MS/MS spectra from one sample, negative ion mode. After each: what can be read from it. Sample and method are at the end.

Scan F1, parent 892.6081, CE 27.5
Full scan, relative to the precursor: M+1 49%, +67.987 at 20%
strong (>30%): 91.9753 283.2667 [C18H35O2-] 303.2341 [C20H31O2-] 327.2339
medium (5-30%): 98.9720 242.1082 243.8501 329.2499 [C22H33O2-] 396.6725 596.2536 639.0311
-> Probably PC 40:6, C48H84NO8P, as [M+CH3COO]-. Observed at 627 s.

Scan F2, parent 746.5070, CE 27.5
strong (>30%): 255.2334 [C16H31O2-] 256.2368 281.2487 282.2520 283.2551
medium (5-30%): 168.0444 257.2398
-> The ion is C41H74NNaO7P-. Likely class: Glycerophospholipids. This ion alone may not settle the call. The spectrum may be mixed. Observed at 631 s.

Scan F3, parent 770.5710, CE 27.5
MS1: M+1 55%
strong (>30%): 281.2488 [C18H33O2-]
-> Ion C43H81NO8P-, likely [M-H]- of C43H82NO8P; structure open. Likely class: Glycerophospholipids. Observed at 634 s.
Ranked candidates for C43H82NO8P [M-H]-: PE-NMe2(18:1(11Z)/18:1(9Z)), CCCCCCC=CCCCCCCCCCC(=O)OCC(COP(=O)(O)OCCN(C)C)OC(=O)CCCCCCCC=CCCCCCCCC (11%) | other (89%)

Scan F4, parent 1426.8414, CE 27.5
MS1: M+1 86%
strong (>30%): 306.0829 [C11H16NO9-] 1426.8405 [C69H124N3O27- precursor]
medium (5-30%): 101.0255 [C4H5O3-] 113.0256 [C5H5O3-] 119.0366 [C4H7O4-] 143.0360 [C6H7O4-] 149.0354 [C7H5N2O2-] 158.0467 [C6H8NO4-] 179.0568 [C6H11O6-] 262.0932 [C10H16NO7-] 592.5616 634.3677 642.0250 854.1906 916.6753 1084.2808 1119.7549 1190.5751 1322.5781
-> Tentative composition C69H124N3O27-. Observed at 635 s.

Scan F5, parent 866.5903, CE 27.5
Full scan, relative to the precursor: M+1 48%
strong (>30%): 91.9765 269.2489 [C17H33O2-] 329.2486 [C22H33O2-]
medium (5-30%): 73.0574 108.0619 121.1561 308.3338 [C21H42N-] 318.3871 543.0460 653.2685
-> Tentative composition C48H85NO10P-. Observed at 635 s.

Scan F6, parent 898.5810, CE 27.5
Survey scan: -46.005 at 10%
strong (>30%): 112.9871 [C4HO4-]
medium (5-30%): 63.0114 75.0993 79.9426 91.9757 98.0529 274.1005 274.1312 [C12H20NO6-] 394.9721 396.9661 467.7588 531.2321 621.4014 736.4361 760.0306
weak (<5%): 96.9563
-> Tentative composition C48H85NO12P-. This ion alone may not settle the call. Observed at 638 s.

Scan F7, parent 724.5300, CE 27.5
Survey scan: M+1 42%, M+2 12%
strong (>30%): 279.2329 [C18H31O2-] 303.2330 [C20H31O2-]
medium (5-30%): 59.9238 91.9736 281.2489 [C18H33O2-] 409.8384 411.4625 438.2993 [C21H45NO6P-] 461.2879 462.2995 [C23H45NO6P-] 697.6263
weak (<5%): 86.0246 [C3H4NO2-] 180.8198
-> Ion C41H75NO7P-, likely [M-H]- of C41H76NO7P; structure open. Likely class: Glycerophospholipids. A better scan would help confirm this. Observed at 639 s.

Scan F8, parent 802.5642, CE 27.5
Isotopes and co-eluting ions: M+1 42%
strong (>30%): 91.9757 255.2330 [C16H31O2-] 279.2327 [C18H31O2-]
medium (5-30%): 168.0436 [C4H11NO4P-] 216.1472 261.0178 [C9H10O7P-] 512.0376 736.7873
-> Ion C43H81NO10P-, likely [M+HCOO]- of C42H80NO8P; structure open. Observed at 639 s.

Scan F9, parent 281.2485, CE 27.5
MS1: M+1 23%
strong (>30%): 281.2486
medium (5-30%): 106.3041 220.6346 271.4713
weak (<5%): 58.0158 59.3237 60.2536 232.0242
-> The ion is C18H33O2-. Possibly formed in the source. Observed at 639 s.

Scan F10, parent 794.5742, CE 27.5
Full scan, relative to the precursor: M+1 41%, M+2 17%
strong (>30%): 281.2487 [C18H33O2-] 283.2644 [C18H35O2-] 303.2330 [C20H31O2-]
medium (5-30%): 91.9755 168.0443 [C4H11NO4P-] 224.0701 [C7H15NO5P-] 255.2334 [C16H31O2-] 259.2432 [C19H31-] 305.2487 [C20H33O2-]
weak (<5%): 508.3413 [C25H51NO7P-]
-> Ion C45H81NO8P-, likely [M-H]- of C45H82NO8P; structure open. Likely class: Glycerophospholipids. Observed at 642 s.
Ranked candidates for C45H82NO8P [M-H]-: PE-NMe2(18:0/20:4(5Z,8Z,11Z,14Z)), CCCCCC=CCC=CCC=CCC=CCCCC(=O)OC(COC(=O)CCCCCCCCCCCCCCCCC)COP(=O)(O)OCCN(C)C (30%) | PE-NMe2(20:4(8Z,11Z,14Z,17Z)/18:0), CCC=CCC=CCC=CCC=CCCCCCCC(=O)OCC(COP(=O)(O)OCCN(C)C)OC(=O)CCCCCCCCCCCCCCCCC (10%) | other (60%)

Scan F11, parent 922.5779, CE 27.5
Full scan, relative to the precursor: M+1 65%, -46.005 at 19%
strong (>30%): 91.9755 112.9871 [C4HO4-]
medium (5-30%): 764.9824
weak (<5%): 271.8565 474.0942
-> Tentative composition C50H85NO12P-. A better scan would help confirm this. Observed at 642 s.

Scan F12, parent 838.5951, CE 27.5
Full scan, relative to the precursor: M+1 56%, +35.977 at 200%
strong (>30%): 91.9759 329.2490 [C22H33O2-]
medium (5-30%): 72.9711 76.9495 285.2588 [C21H33-] 303.2317 [C20H31O2-] 313.3393 466.3350 [C23H49NO6P-] 781.3171
-> Tentatively the lipid PC O-38:5 (C46H84NO7P, [M+HCOO]-). Observed at 643 s.

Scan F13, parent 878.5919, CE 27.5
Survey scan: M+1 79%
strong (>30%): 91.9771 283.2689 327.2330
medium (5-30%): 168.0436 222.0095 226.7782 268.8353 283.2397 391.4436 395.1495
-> Ion C49H85NO10P-, likely [M+HCOO]- of C48H84NO8P; structure open. Some main peaks are unassigned, so the spectrum may be mixed. Observed at 645 s.

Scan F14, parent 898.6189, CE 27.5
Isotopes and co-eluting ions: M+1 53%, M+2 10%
strong (>30%): 89.0251 [C3H5O3-] 112.9871 [C4HO4-]
medium (5-30%): 91.9721 91.9785 283.2641 [C18H35O2-] 303.2339 [C20H31O2-]
-> Tentative composition C49H89NO11P-. This ion alone may not settle the call. Observed at 648 s.

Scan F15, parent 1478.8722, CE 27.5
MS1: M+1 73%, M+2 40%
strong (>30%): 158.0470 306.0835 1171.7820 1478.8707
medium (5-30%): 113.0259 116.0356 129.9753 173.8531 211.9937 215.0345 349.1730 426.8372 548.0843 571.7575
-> By mass alone: 116.0356 C4H6NO3-, 113.0259 C5H5O3-. Observed at 649 s.

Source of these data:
Organism: Mus musculus
MS platform: Thermo Q Exactive Orbitrap
Study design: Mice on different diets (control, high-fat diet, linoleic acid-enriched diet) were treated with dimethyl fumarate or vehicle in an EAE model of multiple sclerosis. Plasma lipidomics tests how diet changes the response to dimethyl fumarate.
Medium: linoleic acid-enriched diet
Material: blood plasma
Treatment: dimethyl fumarate
Sample: chromatography: Reversed phase; Thermo Acclaim C30 (150 x 2.1mm,3um); diet: LA
Project: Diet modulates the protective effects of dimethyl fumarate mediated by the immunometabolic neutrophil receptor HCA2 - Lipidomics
